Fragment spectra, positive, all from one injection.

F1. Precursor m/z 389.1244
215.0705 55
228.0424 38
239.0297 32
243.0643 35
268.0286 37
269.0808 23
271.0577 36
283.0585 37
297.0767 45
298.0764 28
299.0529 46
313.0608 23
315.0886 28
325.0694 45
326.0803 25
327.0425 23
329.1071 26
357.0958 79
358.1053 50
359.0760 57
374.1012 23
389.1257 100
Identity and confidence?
Ion formula probably C20H21O8+. This scan alone may not settle the call. Estimated probability 0.87. Eluted at 2.7 min.
Fragment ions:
- 215.0705 = C13H11O3+
- 243.0643 = C14H11O4+
- 269.0808 = C16H13O4+
- 271.0577 = C15H11O5+
- 283.0585 = C16H11O5+
- 297.0767 = C17H13O5+ loss of C3H8O3
- 299.0529 = C16H11O6+ loss of C4H10O2
- 315.0886 = C17H15O6+ loss of C3H6O2
- 325.0694 = C18H13O6+ loss of C2H8O2
- 357.0958 = C19H17O7+ loss of CH4O
- 359.0760 = C18H15O8+ loss of C2H6
- 389.1257 = precursor

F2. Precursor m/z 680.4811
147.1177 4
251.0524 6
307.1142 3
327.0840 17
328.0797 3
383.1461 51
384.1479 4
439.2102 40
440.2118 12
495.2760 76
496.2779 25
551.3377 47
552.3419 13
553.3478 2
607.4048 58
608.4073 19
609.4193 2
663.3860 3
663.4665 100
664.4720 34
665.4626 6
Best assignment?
Ion formula probably C42H67NO4P+. This scan alone may not settle the call. Much of the strong signal is not assigned to this ion. Eluted at 6.9 min.

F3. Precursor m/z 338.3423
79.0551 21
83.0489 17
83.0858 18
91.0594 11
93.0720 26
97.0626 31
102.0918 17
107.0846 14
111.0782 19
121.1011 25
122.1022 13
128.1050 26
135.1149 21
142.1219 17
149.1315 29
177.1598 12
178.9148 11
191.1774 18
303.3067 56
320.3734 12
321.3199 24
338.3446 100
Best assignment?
A weak lead: FA 22:1 amide, C22H43NO, [M+H]+. Eluted at 5.3 min.

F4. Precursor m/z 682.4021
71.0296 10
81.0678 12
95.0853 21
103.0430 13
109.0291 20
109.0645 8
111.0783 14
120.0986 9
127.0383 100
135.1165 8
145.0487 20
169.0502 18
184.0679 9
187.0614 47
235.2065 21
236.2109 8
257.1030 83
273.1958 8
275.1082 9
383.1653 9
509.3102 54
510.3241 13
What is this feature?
Ion formula probably C32H60NO14+. Estimated probability 0.58. Eluted at 3.6 min.
Fragment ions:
- 95.0853 = C7H11+
- 109.0291 = C6H5O2+
- 109.0645 = C7H9O+
- 127.0383 = C6H7O3+
- 135.1165 = C10H15+
- 145.0487 = C6H9O4+
- 169.0502 = C8H9O4+
- 187.0614 = C8H11O5+
- 235.2065 = C16H27O+
- 257.1030 = C12H17O6+
- 275.1082 = C19H15O2+
- 510.3241 = C24H48NO10+
Candidates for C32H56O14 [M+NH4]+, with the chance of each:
- CC(=O)OCC1OC(OC2C(OC(C)CCCCCCC=CCCCCCCCC(=O)O)OC(CO)C(O)C2O)C(O)C(O)C1O 0.10
- CC(=O)OCC1OC(OC2C(OCCCCCCCCC=CCCCCCCCC(=O)O)OC(CO)C(O)C2O)C(O)C(O)C1O 0.09
- CC(=O)OCC1OC(OC(C)CCCCCCC=CCCCCCCCC(=O)O)C(OC2OC(CO)C(O)C(O)C2O)C(O)C1O 0.04
- not listed 0.77

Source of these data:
Instrument: Maxis II HD Bruker q-TOF
Preparation in this study: Pooled pure compounds per plate column, analysed by LC-ESI-MS/MS on a Maxis II HD Bruker q-TOF in positive mode with one LC method.
Run type: standard
Material: 3-benzyl-2,3,6,7,8,8a-hexahydropyrrolo[1,2-a]pyrazine-1,4-dione
Study: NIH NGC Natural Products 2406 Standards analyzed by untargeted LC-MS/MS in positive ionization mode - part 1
